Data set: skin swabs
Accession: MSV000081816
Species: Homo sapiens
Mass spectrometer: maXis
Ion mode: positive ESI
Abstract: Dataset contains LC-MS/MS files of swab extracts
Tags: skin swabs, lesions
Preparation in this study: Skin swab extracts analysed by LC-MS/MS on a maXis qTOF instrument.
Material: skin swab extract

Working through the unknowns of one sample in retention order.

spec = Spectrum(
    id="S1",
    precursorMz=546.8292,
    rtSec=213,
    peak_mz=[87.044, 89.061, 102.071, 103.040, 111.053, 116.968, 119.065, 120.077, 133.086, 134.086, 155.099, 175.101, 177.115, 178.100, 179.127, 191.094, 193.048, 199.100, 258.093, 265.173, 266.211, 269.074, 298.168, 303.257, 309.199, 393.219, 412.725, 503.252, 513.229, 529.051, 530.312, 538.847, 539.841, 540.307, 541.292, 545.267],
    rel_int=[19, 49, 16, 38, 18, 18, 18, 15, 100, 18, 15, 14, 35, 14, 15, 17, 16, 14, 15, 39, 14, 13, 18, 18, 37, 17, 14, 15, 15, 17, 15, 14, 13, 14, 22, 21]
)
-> Fragments with one fitting formula: 89.061 C4H9O2+, 87.044 C4H7O2+. Commonly read as 89.061 (polyethylene glycol unit), though other structures fit.

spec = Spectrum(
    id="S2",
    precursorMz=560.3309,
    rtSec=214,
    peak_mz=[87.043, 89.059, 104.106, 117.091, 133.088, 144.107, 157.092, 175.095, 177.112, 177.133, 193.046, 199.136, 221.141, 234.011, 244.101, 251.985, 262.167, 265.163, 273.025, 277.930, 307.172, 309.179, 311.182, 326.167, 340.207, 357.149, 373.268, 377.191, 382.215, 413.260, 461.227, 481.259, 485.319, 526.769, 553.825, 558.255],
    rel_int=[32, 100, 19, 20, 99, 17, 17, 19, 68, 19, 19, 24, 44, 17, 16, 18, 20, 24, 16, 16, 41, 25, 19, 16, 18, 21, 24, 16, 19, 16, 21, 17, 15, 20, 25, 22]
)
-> Best ion formula, uncertain: C24H50NO13+. This scan alone may not settle the call. (p = 0.74).
Assigned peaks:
- 87.043 C4H7O2+
- 89.059 C4H9O2+
- 104.106 C5H14NO+
- 117.091 C6H13O2+
- 175.095 C8H15O4+
- 177.112 C8H17O4+
- 234.011 C3H8NO11+
- 244.101 C7H18NO8+
- 251.985 C2H6NO13+
- 262.167 C12H24NO5+
- 265.163 C12H25O6+
- 273.025 C10H9O9+
- 461.227 C18H37O13+ (C6H13N lost)
- 481.259 C22H41O11+ (C2H9NO2 lost)

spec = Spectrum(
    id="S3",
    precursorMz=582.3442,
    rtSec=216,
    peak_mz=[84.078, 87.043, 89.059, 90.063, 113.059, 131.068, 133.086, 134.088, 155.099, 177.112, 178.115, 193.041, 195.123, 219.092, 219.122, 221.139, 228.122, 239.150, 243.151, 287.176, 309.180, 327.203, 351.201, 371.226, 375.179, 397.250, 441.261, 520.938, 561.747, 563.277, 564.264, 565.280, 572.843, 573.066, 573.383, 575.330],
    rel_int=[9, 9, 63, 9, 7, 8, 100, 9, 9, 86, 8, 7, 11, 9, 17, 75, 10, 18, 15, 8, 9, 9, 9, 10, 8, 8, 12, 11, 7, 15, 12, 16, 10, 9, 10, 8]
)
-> Fragments with one fitting formula: 89.059 C4H9O2+, 87.043 C4H7O2+. Commonly read as 89.059 (polyethylene glycol unit), though other structures fit.

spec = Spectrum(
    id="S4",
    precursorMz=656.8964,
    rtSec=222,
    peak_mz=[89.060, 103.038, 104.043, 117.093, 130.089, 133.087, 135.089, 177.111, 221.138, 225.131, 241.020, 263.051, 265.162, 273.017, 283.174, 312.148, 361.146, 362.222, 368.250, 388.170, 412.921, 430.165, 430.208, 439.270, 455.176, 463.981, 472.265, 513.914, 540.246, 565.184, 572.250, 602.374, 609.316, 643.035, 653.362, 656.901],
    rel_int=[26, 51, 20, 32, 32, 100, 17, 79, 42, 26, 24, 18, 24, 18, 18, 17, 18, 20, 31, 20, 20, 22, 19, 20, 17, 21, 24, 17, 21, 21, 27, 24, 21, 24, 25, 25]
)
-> Fragments with one fitting formula: 103.038 C4H7O3+, 89.060 C4H9O2+. Commonly read as 89.060 (polyethylene glycol unit), though other structures fit.

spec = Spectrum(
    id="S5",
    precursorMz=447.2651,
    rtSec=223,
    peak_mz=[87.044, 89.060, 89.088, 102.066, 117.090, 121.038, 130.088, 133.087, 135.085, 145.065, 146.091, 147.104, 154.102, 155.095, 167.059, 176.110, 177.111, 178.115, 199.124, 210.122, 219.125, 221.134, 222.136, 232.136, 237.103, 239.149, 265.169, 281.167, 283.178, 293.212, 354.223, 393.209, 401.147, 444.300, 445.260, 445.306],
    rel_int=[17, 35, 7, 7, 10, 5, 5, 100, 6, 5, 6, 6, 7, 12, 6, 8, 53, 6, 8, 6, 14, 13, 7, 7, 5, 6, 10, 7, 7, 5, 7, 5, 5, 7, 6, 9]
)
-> Fragments with one fitting formula: 130.088 C6H12NO2+, 89.060 C4H9O2+, 87.044 C4H7O2+. Commonly read as 89.060 (polyethylene glycol unit), though other structures fit.

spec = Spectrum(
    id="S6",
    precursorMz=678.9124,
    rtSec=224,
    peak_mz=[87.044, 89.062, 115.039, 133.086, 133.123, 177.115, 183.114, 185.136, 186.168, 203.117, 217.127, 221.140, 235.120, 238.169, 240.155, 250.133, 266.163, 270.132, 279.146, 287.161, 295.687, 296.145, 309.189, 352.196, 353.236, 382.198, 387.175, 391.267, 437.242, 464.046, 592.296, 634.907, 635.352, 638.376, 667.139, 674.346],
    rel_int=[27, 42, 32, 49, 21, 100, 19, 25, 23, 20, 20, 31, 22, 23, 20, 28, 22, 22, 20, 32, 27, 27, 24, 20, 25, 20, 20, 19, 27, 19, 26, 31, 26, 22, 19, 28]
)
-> Fragments with one fitting formula: 133.123 C7H17O2+, 87.044 C4H7O2+.

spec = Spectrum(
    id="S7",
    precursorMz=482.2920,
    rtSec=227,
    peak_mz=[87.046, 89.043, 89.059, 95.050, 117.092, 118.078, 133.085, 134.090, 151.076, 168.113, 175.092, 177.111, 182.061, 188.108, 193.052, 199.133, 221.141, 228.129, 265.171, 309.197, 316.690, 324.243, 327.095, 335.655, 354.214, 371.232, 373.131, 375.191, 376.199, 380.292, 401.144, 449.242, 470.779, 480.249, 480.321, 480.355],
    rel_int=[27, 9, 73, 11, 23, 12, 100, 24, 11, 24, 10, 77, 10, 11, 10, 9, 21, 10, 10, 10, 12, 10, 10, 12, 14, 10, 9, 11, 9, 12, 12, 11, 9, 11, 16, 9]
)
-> Fragments with one fitting formula: 89.059 C4H9O2+, 87.046 C4H7O2+. Commonly read as 89.059 (polyethylene glycol unit), though other structures fit.

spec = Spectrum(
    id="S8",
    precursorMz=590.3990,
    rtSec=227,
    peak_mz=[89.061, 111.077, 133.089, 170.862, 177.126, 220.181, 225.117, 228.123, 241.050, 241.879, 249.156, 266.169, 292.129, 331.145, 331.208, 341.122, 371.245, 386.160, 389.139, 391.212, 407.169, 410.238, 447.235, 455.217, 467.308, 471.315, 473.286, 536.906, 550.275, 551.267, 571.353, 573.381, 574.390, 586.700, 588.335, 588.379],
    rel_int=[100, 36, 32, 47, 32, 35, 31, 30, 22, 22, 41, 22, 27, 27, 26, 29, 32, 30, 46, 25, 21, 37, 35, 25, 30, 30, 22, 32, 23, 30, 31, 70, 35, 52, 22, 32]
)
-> Best ion formula, uncertain: C34H56NO7+. This spectrum alone may not be enough to confirm it. (p = 0.53).
Assigned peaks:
- 177.126 C12H17O+
- 228.123 C11H18NO4+
- 241.050 C14H9O4+
- 331.208 C17H31O6+
- 391.212 C22H31O6+ (C12H25NO lost)
- 447.235 C25H35O7+ (C9H21N lost)
- 471.315 C29H43O5+ (C5H13NO2 lost)
- 473.286 C28H41O6+ (C6H15NO lost)
- 573.381 C34H53O7+ (NH3 lost)
